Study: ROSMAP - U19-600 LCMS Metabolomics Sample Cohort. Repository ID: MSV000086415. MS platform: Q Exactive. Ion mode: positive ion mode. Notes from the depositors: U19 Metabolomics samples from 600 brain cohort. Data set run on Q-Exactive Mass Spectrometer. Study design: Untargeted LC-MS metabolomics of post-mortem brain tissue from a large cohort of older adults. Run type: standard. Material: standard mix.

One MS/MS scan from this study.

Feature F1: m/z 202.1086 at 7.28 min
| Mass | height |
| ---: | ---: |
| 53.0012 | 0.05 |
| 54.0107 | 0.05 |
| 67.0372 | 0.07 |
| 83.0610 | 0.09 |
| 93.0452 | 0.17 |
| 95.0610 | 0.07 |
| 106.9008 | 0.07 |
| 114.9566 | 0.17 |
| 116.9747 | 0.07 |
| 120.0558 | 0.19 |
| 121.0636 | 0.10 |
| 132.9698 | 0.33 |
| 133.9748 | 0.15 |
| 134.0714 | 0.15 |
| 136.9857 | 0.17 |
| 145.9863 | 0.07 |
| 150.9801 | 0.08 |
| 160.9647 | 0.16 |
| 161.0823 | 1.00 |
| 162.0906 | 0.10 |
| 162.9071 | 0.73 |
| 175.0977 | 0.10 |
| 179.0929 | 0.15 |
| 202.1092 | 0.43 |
Best ion formula, uncertain: C10H12N5+.
